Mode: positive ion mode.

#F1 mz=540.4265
m/z:102.0924, y:64
m/z:123.1160, y:171, label:C9H15+
m/z:283.2610, y:314, label:C18H35O2+
m/z:284.2687, y:121
m/z:300.2869, y:36
m/z:340.3209, y:999, label:C21H42NO2+
m/z:341.3248, y:311
m/z:366.3384, y:44
m/z:367.3403, y:35
m/z:540.4282, y:245, label:precursor
ID: Likely formula C31H57NO6 ([M+H]+, ion C31H58NO6+). Likely class: Fatty Acyls. RT 7.9 min.
Candidates for C31H57NO6 [M+H]+, with the chance of each: CCCCCCCCCCCCCCCC(=O)OCCN1C(C)(C)CC(OC(=O)CCC(=O)O)CC1(C)C (in silico) (0.23) | other (0.77)

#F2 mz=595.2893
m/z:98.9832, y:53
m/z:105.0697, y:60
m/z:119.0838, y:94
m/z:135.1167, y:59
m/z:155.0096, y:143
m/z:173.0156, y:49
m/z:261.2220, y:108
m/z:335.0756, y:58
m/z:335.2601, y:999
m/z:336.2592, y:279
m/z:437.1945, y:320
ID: Tentative composition C27H48O12P+. Another ion of the same compound would help confirm this. RT 6.3 min.

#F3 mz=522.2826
m/z:88.0381, y:66, label:C3H6NO2+
m/z:98.9827, y:83
m/z:155.0086, y:131
m/z:161.1275, y:52
m/z:173.0208, y:149, label:C3H10O6P+
m/z:263.2390, y:89
m/z:337.2744, y:999, label:C21H37O3+
m/z:338.2786, y:216
m/z:350.2675, y:129, label:C21H36NO3+
ID: Likely the lipid LPS 18:2 (C24H44NO9P, [M+H]+). RT 6.6 min.

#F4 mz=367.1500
m/z:109.0279, y:42, label:C6H5O2+
m/z:118.0833, y:57
m/z:144.0829, y:103
m/z:146.0592, y:272, label:C9H8NO+
m/z:147.0620, y:44
m/z:156.0792, y:68
m/z:159.0907, y:49, label:C10H11N2+
m/z:170.0593, y:63, label:C11H8NO+
m/z:184.0735, y:45
m/z:185.0426, y:77
m/z:186.0900, y:39
m/z:188.0701, y:999, label:C11H10NO2+
m/z:189.0733, y:105
m/z:202.0840, y:68
m/z:203.0533, y:350, label:C8H11O6+
m/z:205.0938, y:75
m/z:212.0699, y:43
m/z:230.0791, y:379, label:C13H12NO3+
m/z:231.0842, y:54
m/z:332.1095, y:52
m/z:350.1237, y:130, label:C17H20NO7+ (NH3 lost)
m/z:365.1052, y:86
ID: Tentatively 1-beta-D-Glucopyranosyl-L-tryptophan, NC(Cc1cn(C2OC(CO)C(O)C(O)C2O)c2ccccc12)C(=O)O or a related isomer (C17H22N2O7, [M+H]+). RT 0.5 min.
Candidates for C17H22N2O7 [M+H]+, with the chance of each: Tryptophan 2-C-mannoside, NC(Cc1c(C2OC(CO)C(O)C(O)C2O)[nH]c2ccccc12)C(=O)O (0.29) | 1-beta-D-Glucopyranosyl-L-tryptophan, NC(Cc1cn(C2OC(CO)C(O)C(O)C2O)c2ccccc12)C(=O)O (0.09) | NC(Cc1c[nH]c2ccccc12)C(=O)OC1C(O)OC(CO)C(O)C1O (0.04) | other (0.58)

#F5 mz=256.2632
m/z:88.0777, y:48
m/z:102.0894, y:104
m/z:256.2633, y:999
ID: Ion formula C16H34NO+; adduct and structure open. A better scan would help confirm this. RT 8.3 min.

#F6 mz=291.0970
m/z:118.0644, y:85, label:C8H8N+
m/z:130.0648, y:668, label:C9H8N+
m/z:131.0692, y:88
m/z:132.0801, y:222, label:C9H10N+
m/z:133.0822, y:57
m/z:142.0678, y:140
m/z:143.0724, y:64
m/z:144.0806, y:106, label:C10H10N+
m/z:146.0601, y:264, label:C9H8NO+
m/z:157.0741, y:96
m/z:158.0579, y:45
m/z:159.0900, y:999
m/z:160.0747, y:104, label:C10H10NO+
m/z:170.0596, y:376, label:C11H8NO+
m/z:171.0625, y:65
m/z:184.0772, y:71
m/z:185.0702, y:486, label:C11H9N2O+
m/z:188.0699, y:258, label:C11H10NO2+
m/z:200.0705, y:59, label:C12H10NO2+ (C2H5NO3 lost)
m/z:201.0985, y:91
m/z:227.0831, y:180
m/z:245.0921, y:121, label:C13H13N2O3+ (CH2O2 lost)
ID: Ion formula C14H15N2O5+; adduct and structure open. RT 3.5 min.

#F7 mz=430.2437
m/z:81.0690, y:57, label:C6H9+
m/z:99.0471, y:50
m/z:102.0915, y:35
m/z:115.0377, y:138, label:C5H7O3+
m/z:123.1168, y:145, label:C9H15+
m/z:128.1076, y:39
m/z:159.0646, y:320, label:C7H11O4+
m/z:160.0702, y:45
m/z:216.1224, y:999, label:C10H18NO4+
m/z:217.1291, y:108
m/z:242.1413, y:77
m/z:430.2466, y:112, label:precursor
ID: [M+H]+ of C21H35NO8, probably COC(=O)CCC(=O)OCCN1C(C)(C)CC(OC(=O)CCC(=O)OC)CC1(C)C. Likely class: Carboxylic acids and derivatives. RT 3.9 min.
Candidates for C21H35NO8 [M+H]+, with the chance of each: COC(=O)CCC(=O)OCCN1C(C)(C)CC(OC(=O)CCC(=O)OC)CC1(C)C (0.78) | other (0.22)

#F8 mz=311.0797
m/z:92.0492, y:95, label:C6H6N+
m/z:108.0442, y:344, label:C6H6NO+
m/z:141.0508, y:46
m/z:154.0597, y:99, label:C6H8N3O2+
m/z:155.0662, y:73
m/z:156.0104, y:396, label:C6H6NO2S+
m/z:156.0761, y:999, label:C6H10N3O2+
m/z:157.0136, y:32
m/z:157.0780, y:73
m/z:173.0569, y:58
m/z:218.0222, y:96, label:C6H8N3O4S+ (C6H7N lost)
m/z:230.0771, y:46
m/z:245.1021, y:101, label:C12H13N4O2+ (H2O2S lost)
m/z:311.0793, y:154, label:precursor
ID: [M+H]+ of C12H14N4O4S, probably Sulfadimethoxine, COc1cc(NS(=O)(=O)c2ccc(N)cc2)nc(OC)n1. RT 4.3 min.
Candidates for C12H14N4O4S [M+H]+, with the chance of each: Sulfadimethoxine, COc1cc(NS(=O)(=O)c2ccc(N)cc2)nc(OC)n1 (0.79) | sulphamoprine, COc1cc(OC)nc(NS(=O)(=O)c2ccc(N)cc2)n1 (0.09) | Sulfadoxine, COc1ncnc(NS(=O)(=O)c2ccc(N)cc2)c1OC (0.05) | other (0.07)

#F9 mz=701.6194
m/z:105.0701, y:35
m/z:131.0851, y:39
m/z:355.2985, y:97, label:C25H39O+
m/z:384.3258, y:999, label:C26H42NO+
m/z:385.3293, y:284
m/z:386.3331, y:34
m/z:401.3525, y:434, label:C26H45N2O+
m/z:402.3556, y:123
m/z:665.5987, y:278, label:C44H77N2O2+ (2 H2O lost)
m/z:666.6020, y:149, label:C44H78N2O2+•
m/z:667.6048, y:36
ID: Tentative composition C44H81N2O4+. RT 9.6 min.
Candidates for C44H80N2O4 [M+H]+, with the chance of each: CCCCCCC(O)CCCCCCCCCCC(=O)NCc1cccc(CNC(=O)CCCCCCCCCCC(O)CCCCCC)c1 (0.28) | CCCCCCC(O)CCCCCCCCCCC(=O)NCc1ccc(CNC(=O)CCCCCCCCCCC(O)CCCCCC)cc1 (0.17) | CCCCCCCC(O)CCCCCCCCCC(=O)NCc1cccc(CNC(=O)CCCCCCCCCC(O)CCCCCCC)c1 (0.03) | other (0.52)

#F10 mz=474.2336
m/z:102.0895, y:55
m/z:115.0395, y:65, label:C5H7O3+
m/z:120.0815, y:78
m/z:123.1166, y:140, label:C9H15+
m/z:129.1015, y:57
m/z:133.0831, y:101
m/z:159.0641, y:326, label:C7H11O4+
m/z:216.1223, y:999, label:C10H18NO4+
m/z:217.1265, y:207
m/z:218.1278, y:56
m/z:260.1128, y:72, label:C11H18NO6+
m/z:264.1244, y:62
m/z:474.2355, y:121, label:precursor
ID: Tentative composition C22H36NO10+. RT 3.6 min.

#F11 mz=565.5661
m/z:281.2964, y:154
m/z:282.2770, y:999, label:C18H36NO+
m/z:283.2841, y:179
m/z:284.2845, y:46
m/z:299.3037, y:128, label:C18H39N2O+
m/z:300.3040, y:95
m/z:309.3249, y:134, label:C20H41N2+
m/z:310.3095, y:772, label:C20H40NO+
m/z:311.3138, y:199
m/z:312.3141, y:48
m/z:327.3336, y:161
m/z:328.3416, y:63
m/z:385.2288, y:55
m/z:565.5671, y:120, label:precursor
ID: Tentatively N-[2-(hexadecanoylamino)ethyl]octadecanamide, CCCCCCCCCCCCCCCCCC(=O)NCCNC(=O)CCCCCCCCCCCCCCC or a related isomer (C36H72N2O2, [M+H]+). RT 9.2 min.
Candidates for C36H72N2O2 [M+H]+, with the chance of each: N-[2-(hexadecanoylamino)ethyl]octadecanamide, CCCCCCCCCCCCCCCCCC(=O)NCCNC(=O)CCCCCCCCCCCCCCC (0.43) | other (0.57)

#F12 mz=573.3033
m/z:98.9841, y:38
m/z:155.0094, y:156, label:C3H8O5P+
m/z:261.0360, y:35
m/z:313.2732, y:999, label:C19H37O3+
m/z:314.2759, y:200
ID: Likely the lipid LPI 16:0 (C25H49O12P, [M+H]+). RT 6.7 min.

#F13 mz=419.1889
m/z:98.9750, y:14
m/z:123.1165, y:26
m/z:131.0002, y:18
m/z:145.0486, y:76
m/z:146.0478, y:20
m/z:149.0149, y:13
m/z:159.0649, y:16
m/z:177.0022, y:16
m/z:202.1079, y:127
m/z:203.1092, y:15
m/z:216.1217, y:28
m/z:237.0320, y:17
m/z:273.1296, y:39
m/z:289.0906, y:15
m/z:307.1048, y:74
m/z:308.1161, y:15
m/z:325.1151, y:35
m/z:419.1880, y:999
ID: Tentative composition C19H31O10+. A better scan would help confirm this. RT 3.4 min.

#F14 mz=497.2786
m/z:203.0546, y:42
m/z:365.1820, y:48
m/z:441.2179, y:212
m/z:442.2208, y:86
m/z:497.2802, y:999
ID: Ion formula C28H43NaO4P+; adduct and structure open. Another ion of the same compound would help confirm this. RT 8.2 min.

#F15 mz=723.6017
m/z:120.9659, y:31
m/z:601.5204, y:23
m/z:603.5385, y:49, label:C42H69NO+•
m/z:604.5284, y:39, label:C38H70NO4+
m/z:625.5200, y:48
m/z:626.5223, y:33, label:C41H70O4+•
m/z:723.6005, y:999, label:precursor
ID: Tentative composition C46H79N2O4+. A better scan would help confirm this. RT 9.6 min.

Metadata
Source given for the study: food metagenome
Mass spectrometer: maXis
Run details: method: C18 reverse phase, positive ESI, maXis Impact HD; extract: ethanol-water; material: beverage
Data set: GFOP - Food - Plate1-26;28
Accession: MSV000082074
